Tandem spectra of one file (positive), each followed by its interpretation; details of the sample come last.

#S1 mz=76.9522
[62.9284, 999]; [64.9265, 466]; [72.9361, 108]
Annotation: Likely inorganic or metal-containing ion. Confidence 0.80. Elutes at 9.7 min.

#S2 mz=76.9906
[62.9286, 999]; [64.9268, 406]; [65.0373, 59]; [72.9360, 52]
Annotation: Likely inorganic or metal-containing ion. Confidence 0.80. Elutes at 9.8 min.

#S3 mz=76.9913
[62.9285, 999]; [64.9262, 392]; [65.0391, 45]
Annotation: Likely inorganic or metal-containing ion. Confidence 0.80. Elutes at 9.9 min.

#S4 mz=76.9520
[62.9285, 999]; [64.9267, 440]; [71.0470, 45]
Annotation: Likely inorganic or metal-containing ion. A better scan would help confirm this. Confidence 0.74. Elutes at 9.8 min.

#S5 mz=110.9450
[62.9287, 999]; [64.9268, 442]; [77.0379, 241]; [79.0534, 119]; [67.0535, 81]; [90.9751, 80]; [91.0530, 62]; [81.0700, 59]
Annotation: Likely inorganic or metal-containing ion. Confidence 0.80. Elutes at 9.9 min.

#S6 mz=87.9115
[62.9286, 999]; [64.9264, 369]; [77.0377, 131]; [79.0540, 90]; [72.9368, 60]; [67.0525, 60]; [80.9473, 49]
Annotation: Likely inorganic or metal-containing ion. Confidence 0.80. Elutes at 9.8 min.

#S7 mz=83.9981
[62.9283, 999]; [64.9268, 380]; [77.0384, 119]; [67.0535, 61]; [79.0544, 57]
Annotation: Likely inorganic or metal-containing ion. Confidence 0.80. Elutes at 9.7 min.

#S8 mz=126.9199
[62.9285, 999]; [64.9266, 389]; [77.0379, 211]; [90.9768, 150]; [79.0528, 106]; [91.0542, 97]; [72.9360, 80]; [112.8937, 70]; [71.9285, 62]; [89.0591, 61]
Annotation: Likely inorganic or metal-containing ion. Confidence 0.80. Elutes at 9.8 min.

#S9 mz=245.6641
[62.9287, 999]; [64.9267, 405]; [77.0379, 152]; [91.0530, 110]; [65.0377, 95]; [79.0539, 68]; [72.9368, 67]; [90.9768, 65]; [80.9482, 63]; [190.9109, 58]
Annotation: Likely inorganic or metal-containing ion. Confidence 0.65. Elutes at 9.8 min.

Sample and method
Mass spectrometer: 6540 Q-TOF LC/MS
Preparation in this study: Purified toxin standards analysed by reverse-phase LC-MS/MS on an Agilent 6540 Q-TOF.
Material: azaspiracid AZA-9
Run type: standard
Study: MetaboLights MTBLS599 - GNPS Marine toxins spectral database for dereplication purpose
